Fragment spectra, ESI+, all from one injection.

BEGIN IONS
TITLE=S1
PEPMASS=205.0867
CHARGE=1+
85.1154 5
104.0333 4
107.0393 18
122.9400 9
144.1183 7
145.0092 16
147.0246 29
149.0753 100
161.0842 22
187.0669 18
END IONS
Likely inorganic or metal-containing ion. A better scan would help confirm this. Retention time: 0.1 min.

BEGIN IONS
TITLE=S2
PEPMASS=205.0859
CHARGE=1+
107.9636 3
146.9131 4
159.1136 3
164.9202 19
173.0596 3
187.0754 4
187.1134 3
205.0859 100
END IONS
Ion formula probably C12H13O3+. Retention time: 0.3 min.

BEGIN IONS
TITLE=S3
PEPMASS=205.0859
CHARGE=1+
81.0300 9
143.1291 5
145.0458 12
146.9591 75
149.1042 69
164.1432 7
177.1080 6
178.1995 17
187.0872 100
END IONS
Ion formula probably C12H13O3+. A better scan would help confirm this. Some main peaks are unassigned, so the spectrum may be mixed. Retention time: 0.3 min.

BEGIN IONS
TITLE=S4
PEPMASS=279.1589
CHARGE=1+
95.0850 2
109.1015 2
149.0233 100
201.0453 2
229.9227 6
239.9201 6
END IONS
Ion C16H23O4+, likely [M+H]+ of C16H22O4; structure open. Retention time: 0.4 min.
Assigned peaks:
  149.0233 = C8H5O3+
Ranked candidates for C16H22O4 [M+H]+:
  Dibutyl phthalate, CCCCOC(=O)c1ccccc1C(=O)OCCCC: 30%
  Diisobutyl phthalate, CC(C)COC(=O)c1ccccc1C(=O)OCC(C)C: 8%
  MEHP, CCCCC(CC)COC(=O)c1ccccc1C(=O)O: 5%
  Octyl hydrogen phthalate, CCCCCCCCOC(=O)c1ccccc1C(=O)O: 5%
  other: 52%

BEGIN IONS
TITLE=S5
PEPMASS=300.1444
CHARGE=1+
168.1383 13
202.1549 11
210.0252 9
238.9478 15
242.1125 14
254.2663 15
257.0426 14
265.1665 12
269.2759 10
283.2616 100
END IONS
Fragments with one fitting formula: 168.1383 C10H18NO+. No formula scored well. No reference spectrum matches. Retention time: 0.5 min.

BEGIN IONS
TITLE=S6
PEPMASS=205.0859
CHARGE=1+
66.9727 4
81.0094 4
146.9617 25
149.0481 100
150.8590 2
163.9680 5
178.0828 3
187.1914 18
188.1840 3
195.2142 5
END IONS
Ion formula probably C12H13O3+. A better scan would help confirm this. Some main peaks are unassigned, so the spectrum may be mixed. Retention time: 0.5 min.

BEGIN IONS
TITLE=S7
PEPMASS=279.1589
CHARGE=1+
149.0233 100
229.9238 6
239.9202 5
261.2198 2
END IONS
Ion C16H23O4+, likely [M+H]+ of C16H22O4; structure open. Retention time: 0.7 min.
Assigned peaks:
  149.0233 = C8H5O3+
Ranked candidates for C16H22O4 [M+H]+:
  Dibutyl phthalate, CCCCOC(=O)c1ccccc1C(=O)OCCCC: 30%
  Diisobutyl phthalate, CC(C)COC(=O)c1ccccc1C(=O)OCC(C)C: 8%
  MEHP, CCCCC(CC)COC(=O)c1ccccc1C(=O)O: 5%
  Octyl hydrogen phthalate, CCCCCCCCOC(=O)c1ccccc1C(=O)O: 5%
  other: 52%

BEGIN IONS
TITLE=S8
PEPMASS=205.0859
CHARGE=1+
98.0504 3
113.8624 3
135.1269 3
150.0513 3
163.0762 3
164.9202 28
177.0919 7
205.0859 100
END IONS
Likely inorganic or metal-containing ion. A better scan would help confirm this. Retention time: 0.7 min.

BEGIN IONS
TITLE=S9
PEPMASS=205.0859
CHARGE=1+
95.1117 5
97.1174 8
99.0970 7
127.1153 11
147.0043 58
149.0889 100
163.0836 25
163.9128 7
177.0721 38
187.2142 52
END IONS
Ion formula probably C12H13O3+. A better scan would help confirm this. Some main peaks are unassigned, so the spectrum may be mixed. Retention time: 0.7 min.

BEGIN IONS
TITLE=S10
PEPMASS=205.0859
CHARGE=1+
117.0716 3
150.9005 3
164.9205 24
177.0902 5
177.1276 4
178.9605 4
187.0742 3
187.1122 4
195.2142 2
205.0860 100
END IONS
Likely inorganic or metal-containing ion. Retention time: 0.9 min.

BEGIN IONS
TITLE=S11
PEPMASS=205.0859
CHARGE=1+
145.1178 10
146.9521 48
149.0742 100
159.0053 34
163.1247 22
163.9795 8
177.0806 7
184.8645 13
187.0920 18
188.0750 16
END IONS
Ion formula probably C12H13O3+. A better scan would help confirm this. Some main peaks are unassigned, so the spectrum may be mixed. Retention time: 0.9 min.

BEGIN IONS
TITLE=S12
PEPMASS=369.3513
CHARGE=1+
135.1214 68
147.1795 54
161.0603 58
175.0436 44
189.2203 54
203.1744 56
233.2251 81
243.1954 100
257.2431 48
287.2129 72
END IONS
Composition C27H45+; not identified further. A better scan would help confirm this. Some main peaks are unassigned, so the spectrum may be mixed. Retention time: 1.1 min.

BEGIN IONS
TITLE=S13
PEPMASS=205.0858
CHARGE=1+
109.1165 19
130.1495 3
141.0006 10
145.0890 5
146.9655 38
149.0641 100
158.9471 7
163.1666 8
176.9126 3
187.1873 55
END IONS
Ion formula probably C12H13O3+. A better scan would help confirm this. Some main peaks are unassigned, so the spectrum may be mixed. Retention time: 1.1 min.

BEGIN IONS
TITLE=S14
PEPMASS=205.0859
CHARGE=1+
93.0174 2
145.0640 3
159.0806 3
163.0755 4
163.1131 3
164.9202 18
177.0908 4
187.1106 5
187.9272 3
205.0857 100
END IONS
Ion formula probably C12H13O3+. Retention time: 1.3 min.

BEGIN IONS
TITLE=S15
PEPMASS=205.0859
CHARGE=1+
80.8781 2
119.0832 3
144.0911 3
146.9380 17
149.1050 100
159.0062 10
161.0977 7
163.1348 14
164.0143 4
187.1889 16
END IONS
Ion formula probably C12H13O3+. A better scan would help confirm this. Some main peaks are unassigned, so the spectrum may be mixed. Retention time: 1.4 min.

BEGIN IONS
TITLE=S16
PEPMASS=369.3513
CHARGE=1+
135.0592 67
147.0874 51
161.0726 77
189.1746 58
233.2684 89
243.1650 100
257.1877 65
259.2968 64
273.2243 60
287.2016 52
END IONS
Composition C27H45+; not identified further. A better scan would help confirm this. Some main peaks are unassigned, so the spectrum may be mixed. Retention time: 1.5 min.

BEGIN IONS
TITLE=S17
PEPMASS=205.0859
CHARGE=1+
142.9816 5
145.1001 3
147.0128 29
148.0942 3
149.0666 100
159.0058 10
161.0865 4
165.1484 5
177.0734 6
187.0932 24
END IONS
Ion formula probably C12H13O3+. A better scan would help confirm this. Some main peaks are unassigned, so the spectrum may be mixed. Retention time: 1.6 min.

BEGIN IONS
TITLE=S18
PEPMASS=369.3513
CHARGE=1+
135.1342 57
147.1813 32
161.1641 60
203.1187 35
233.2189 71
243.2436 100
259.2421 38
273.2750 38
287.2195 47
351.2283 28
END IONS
Composition C27H45+; not identified further. A better scan would help confirm this. Some main peaks are unassigned, so the spectrum may be mixed. Retention time: 1.7 min.

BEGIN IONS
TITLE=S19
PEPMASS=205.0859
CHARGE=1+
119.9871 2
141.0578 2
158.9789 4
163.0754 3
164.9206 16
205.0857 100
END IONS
Ion formula probably C12H13O3+. A better scan would help confirm this. Retention time: 1.7 min.

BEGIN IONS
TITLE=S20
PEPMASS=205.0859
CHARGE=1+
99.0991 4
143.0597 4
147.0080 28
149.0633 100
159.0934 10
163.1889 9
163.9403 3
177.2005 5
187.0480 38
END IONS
Ion formula probably C12H13O3+. A better scan would help confirm this. Some main peaks are unassigned, so the spectrum may be mixed. Retention time: 1.8 min.

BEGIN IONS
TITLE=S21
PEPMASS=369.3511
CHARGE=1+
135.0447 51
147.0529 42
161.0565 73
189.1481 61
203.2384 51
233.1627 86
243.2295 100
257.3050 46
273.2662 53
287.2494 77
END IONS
Composition C27H45+; not identified further. A better scan would help confirm this. Some main peaks are unassigned, so the spectrum may be mixed. Retention time: 1.9 min.

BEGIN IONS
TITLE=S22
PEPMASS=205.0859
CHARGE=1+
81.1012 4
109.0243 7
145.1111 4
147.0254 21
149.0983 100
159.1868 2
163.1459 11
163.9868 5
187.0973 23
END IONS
Ion formula probably C12H13O3+. A better scan would help confirm this. Some main peaks are unassigned, so the spectrum may be mixed. Retention time: 2.0 min.

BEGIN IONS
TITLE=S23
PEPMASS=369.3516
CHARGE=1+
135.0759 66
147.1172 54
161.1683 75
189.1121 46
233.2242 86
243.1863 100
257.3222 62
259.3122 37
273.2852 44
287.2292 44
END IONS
Composition C27H45+; not identified further. A better scan would help confirm this. Some main peaks are unassigned, so the spectrum may be mixed. Retention time: 2.1 min.

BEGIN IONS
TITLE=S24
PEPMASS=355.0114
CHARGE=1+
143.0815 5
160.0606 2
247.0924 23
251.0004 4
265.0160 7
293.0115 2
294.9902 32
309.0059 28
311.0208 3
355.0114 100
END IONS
Losses from the precursor: CH2O2 to 309.0059, C2H4O2 to 294.9902. Fragments with one fitting formula: 143.0815 C6H11N2O2+. No formula scored well. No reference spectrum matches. Retention time: 2.2 min.

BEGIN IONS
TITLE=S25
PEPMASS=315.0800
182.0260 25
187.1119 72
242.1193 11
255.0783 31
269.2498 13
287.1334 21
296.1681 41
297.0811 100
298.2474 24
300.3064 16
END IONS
Ion formula probably C10H16N2NaO8+. This ion alone may not settle the call. Some main peaks are unassigned, so the spectrum may be mixed. Retention time: 2.2 min.

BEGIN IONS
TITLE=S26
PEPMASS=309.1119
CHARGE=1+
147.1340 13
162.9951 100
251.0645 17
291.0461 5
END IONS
Composition C19H17O4+; not identified further. A better scan would help confirm this. Some main peaks are unassigned, so the spectrum may be mixed. Retention time: 2.3 min.

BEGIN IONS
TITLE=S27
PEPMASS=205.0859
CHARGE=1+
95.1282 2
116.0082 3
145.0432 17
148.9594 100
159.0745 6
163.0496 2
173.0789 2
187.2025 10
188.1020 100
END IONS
Ion formula probably C12H13O3+. A better scan would help confirm this. Some main peaks are unassigned, so the spectrum may be mixed. Retention time: 2.4 min.

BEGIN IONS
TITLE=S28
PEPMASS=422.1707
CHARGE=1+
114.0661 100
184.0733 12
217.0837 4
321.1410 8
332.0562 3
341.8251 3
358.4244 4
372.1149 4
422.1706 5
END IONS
Fragments with one fitting formula: 114.0661 C4H8N3O+. Ranked ion formulas (unconfirmed): C18H29N3NaO5S+ 0.15. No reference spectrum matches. Retention time: 2.4 min.

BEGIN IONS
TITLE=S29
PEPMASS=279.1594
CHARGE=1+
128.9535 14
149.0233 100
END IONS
Ion C16H23O4+, likely [M+H]+ of C16H22O4; structure open. Retention time: 2.5 min.
Assigned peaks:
  149.0233 = C8H5O3+
Ranked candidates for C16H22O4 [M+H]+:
  Dibutyl phthalate, CCCCOC(=O)c1ccccc1C(=O)OCCCC: 30%
  Diisobutyl phthalate, CC(C)COC(=O)c1ccccc1C(=O)OCC(C)C: 11%
  MEHP, CCCCC(CC)COC(=O)c1ccccc1C(=O)O: 7%
  Octyl hydrogen phthalate, CCCCCCCCOC(=O)c1ccccc1C(=O)O: 5%
  other: 47%

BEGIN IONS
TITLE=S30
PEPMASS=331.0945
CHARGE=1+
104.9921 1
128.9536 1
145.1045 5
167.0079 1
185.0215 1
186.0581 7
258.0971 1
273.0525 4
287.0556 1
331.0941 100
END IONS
Composition C19H16NaO4+; not identified further. This ion alone may not settle the call. Retention time: 2.5 min.

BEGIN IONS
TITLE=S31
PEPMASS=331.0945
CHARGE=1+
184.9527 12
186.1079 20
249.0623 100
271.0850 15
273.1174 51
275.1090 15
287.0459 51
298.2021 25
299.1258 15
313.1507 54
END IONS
Composition C19H16NaO4+; not identified further. This ion alone may not settle the call. Some main peaks are unassigned, so the spectrum may be mixed. Retention time: 2.5 min.

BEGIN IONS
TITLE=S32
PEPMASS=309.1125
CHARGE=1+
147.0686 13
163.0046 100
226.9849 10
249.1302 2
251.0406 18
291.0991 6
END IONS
Composition C19H17O4+; not identified further. A better scan would help confirm this. Some main peaks are unassigned, so the spectrum may be mixed. Retention time: 2.5 min.

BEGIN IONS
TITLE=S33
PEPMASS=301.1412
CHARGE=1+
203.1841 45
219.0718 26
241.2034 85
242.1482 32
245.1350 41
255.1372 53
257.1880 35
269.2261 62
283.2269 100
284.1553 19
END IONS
Composition C16H22NaO4+; not identified further. This ion alone may not settle the call. Some main peaks are unassigned, so the spectrum may be mixed. Retention time: 2.7 min.

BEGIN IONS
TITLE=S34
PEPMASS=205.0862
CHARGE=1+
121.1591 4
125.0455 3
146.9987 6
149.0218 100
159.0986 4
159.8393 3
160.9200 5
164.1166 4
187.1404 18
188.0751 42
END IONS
Ion formula probably C12H13O3+. A better scan would help confirm this. Some main peaks are unassigned, so the spectrum may be mixed. Retention time: 2.8 min.

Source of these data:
Species: Homo sapiens
Material: plasma
Method: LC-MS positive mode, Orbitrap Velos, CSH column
Extract: modified Folch chloroform/methanol
Dataset: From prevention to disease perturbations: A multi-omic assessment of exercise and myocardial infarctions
